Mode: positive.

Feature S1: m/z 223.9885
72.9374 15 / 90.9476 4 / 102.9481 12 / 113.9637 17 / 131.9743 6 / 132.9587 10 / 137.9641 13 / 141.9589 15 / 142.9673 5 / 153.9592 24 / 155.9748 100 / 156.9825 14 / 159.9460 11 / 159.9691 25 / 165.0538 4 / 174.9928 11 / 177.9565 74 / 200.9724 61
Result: Reads as inorganic or metal-containing ion. Retention time: 458 s.

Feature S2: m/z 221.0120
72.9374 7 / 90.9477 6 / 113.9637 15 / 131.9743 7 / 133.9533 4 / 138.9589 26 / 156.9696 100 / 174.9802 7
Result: Reads as inorganic or metal-containing ion. Retention time: 459 s.

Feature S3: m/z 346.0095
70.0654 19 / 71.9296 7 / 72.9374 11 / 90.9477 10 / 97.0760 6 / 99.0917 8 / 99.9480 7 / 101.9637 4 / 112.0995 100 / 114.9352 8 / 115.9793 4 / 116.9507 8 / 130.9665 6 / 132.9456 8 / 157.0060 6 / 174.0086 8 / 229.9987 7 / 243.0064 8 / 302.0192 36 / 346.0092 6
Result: Probably not a sample metabolite as such: iron adduct ion, FeC10H14N2O8+. Retention time: 459 s.

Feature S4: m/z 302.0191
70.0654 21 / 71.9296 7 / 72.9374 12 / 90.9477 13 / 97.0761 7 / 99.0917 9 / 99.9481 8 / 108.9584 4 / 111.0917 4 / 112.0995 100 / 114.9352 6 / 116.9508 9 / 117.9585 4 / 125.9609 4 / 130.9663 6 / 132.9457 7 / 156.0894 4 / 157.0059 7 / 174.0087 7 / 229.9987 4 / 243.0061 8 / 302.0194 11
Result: Reads as inorganic or metal-containing ion. A better scan would help confirm this. Retention time: 460 s.

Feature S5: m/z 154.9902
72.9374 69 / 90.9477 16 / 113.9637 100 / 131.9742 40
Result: Reads as inorganic or metal-containing ion. Retention time: 461 s.

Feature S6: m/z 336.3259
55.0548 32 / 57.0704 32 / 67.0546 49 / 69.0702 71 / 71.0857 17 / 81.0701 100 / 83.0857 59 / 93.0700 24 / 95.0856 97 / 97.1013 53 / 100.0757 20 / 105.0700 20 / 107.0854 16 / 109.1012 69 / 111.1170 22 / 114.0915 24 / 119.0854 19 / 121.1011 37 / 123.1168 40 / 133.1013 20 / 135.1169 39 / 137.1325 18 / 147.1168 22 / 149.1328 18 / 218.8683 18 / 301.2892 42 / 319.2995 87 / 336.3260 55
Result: A weak lead: FA 22:2 amide, C22H41NO, [M+H]+. Retention time: 461 s.
Peak formulas, by exact mass: 55.0548 C4H7+ | 57.0704 C4H9+ | 67.0546 C5H7+ | 69.0702 C5H9+ | 71.0857 C5H11+ | 81.0701 C6H9+ | 83.0857 C6H11+ | 93.0700 C7H9+ | 95.0856 C7H11+ | 97.1013 C7H13+ | 100.0757 C5H10NO+ | 105.0700 C8H9+ | 107.0854 C8H11+ | 109.1012 C8H13+ | 111.1170 C8H15+ | 114.0915 C6H12NO+ | 119.0854 C9H11+ | 121.1011 C9H13+ | 123.1168 C9H15+ | 133.1013 C10H13+ | 135.1169 C10H15+ | 137.1325 C10H17+ | 147.1168 C11H15+ | 149.1328 C11H17+ | 301.2892 C22H37+ loss of H2O + NH3 | 319.2995 C22H39O+ loss of NH3 | 336.3260 precursor

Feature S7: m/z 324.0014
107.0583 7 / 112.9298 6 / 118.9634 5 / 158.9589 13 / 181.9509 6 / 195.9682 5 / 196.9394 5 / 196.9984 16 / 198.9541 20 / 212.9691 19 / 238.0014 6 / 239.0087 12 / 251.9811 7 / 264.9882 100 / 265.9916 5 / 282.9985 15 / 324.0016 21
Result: Tentative formulas, best first: C9H10NO10S+ (score 0.39, explains 75%); C12H7ClN3O6+ (score 0.09, explains 71%). Retention time: 465 s.

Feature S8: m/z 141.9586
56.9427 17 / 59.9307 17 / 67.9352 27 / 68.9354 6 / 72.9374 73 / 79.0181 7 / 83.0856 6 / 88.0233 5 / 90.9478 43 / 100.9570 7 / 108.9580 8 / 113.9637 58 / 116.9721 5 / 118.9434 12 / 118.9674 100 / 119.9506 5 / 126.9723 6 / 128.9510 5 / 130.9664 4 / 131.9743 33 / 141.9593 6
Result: Reads as inorganic or metal-containing ion. Retention time: 466 s.

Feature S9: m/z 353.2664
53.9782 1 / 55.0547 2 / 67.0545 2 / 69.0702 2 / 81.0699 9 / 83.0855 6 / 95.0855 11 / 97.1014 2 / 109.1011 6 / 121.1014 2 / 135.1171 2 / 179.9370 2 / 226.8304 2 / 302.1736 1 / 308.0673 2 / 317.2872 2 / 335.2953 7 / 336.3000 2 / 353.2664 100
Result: By mass alone: 135.1171 C10H15+, 121.1014 C9H13+, 109.1011 C8H13+, 97.1014 C7H13+, 95.0855 C7H11+, 83.0855 C6H11+, 81.0699 C6H9+, 69.0702 C5H9+, 67.0545 C5H7+, 55.0547 C4H7+. Retention time: 466 s.

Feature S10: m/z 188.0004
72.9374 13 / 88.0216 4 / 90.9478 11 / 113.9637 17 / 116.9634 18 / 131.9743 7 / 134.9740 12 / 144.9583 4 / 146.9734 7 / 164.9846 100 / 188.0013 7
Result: Reads as inorganic or metal-containing ion. Retention time: 467 s.

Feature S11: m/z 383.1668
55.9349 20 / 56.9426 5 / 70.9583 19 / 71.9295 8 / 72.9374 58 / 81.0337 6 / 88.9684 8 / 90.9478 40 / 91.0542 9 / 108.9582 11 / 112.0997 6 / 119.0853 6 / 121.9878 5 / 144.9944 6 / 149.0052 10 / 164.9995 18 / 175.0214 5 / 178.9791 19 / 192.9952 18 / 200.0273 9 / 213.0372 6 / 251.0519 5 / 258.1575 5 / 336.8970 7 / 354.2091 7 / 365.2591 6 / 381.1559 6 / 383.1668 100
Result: Probably not a sample metabolite as such: iron adduct ion, FeC13H33N3O6+. Retention time: 467 s.

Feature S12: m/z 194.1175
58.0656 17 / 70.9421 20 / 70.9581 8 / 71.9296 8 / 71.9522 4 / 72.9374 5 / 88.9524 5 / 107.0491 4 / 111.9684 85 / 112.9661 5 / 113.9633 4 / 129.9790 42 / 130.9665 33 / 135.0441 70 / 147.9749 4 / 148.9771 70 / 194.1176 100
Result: The ion is C11H16NO2+. Some main peaks are unassigned, so the spectrum may be mixed. Retention time: 467 s.

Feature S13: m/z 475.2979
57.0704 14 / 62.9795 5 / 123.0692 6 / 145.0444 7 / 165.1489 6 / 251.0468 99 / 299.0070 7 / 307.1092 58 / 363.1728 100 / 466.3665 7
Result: [M+H]+ of C28H43O4P; best candidate, uncertain: bis(2,4-ditert-butylphenyl) hydrogen phosphate, CC(C)(C)c1ccc(OP(=O)(O)Oc2ccc(C(C)(C)C)cc2C(C)(C)C)c(C(C)(C)C)c1. Retention time: 468 s.
Candidates for C28H43O4P [M+H]+, with the chance of each: bis(2,4-ditert-butylphenyl) hydrogen phosphate, CC(C)(C)c1ccc(OP(=O)(O)Oc2ccc(C(C)(C)C)cc2C(C)(C)C)c(C(C)(C)C)c1, p=0.56 | none of these, p=0.44
Peak formulas, by exact mass: 57.0704 C4H9+ | 251.0468 C12H12O4P+ | 307.1092 C16H20O4P+ | 363.1728 C20H28O4P+

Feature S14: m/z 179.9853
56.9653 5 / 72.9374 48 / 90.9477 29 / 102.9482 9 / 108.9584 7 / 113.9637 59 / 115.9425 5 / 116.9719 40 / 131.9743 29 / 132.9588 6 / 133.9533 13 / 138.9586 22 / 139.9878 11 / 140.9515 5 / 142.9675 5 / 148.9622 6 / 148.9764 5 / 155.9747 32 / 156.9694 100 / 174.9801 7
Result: Probably not a sample metabolite as such: iron adduct ion, FeC5H6N3O+. Retention time: 469 s.

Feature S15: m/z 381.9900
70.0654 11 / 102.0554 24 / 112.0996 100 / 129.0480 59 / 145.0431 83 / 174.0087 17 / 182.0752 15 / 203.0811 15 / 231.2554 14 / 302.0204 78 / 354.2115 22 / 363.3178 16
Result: By mass alone: 102.0554 C4H8NO2+, 70.0654 C4H8N+. Retention time: 469 s.

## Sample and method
Organism or sample type: Rattus norvegicus
MS platform: Q Exactive
Preparation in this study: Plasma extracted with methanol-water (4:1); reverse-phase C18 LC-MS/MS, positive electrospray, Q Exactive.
Time: day 60
Treatment: prebiotic diet
Method: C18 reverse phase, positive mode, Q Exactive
Extract: methanol-water (4:1)
Light cycle: normal light-dark
Material: blood plasma
Strain: Sprague-Dawley
Latitude and longitude as deposited: 40.10 N, 102.50 W
Project: ONR Primary - Rat - plasma
MassIVE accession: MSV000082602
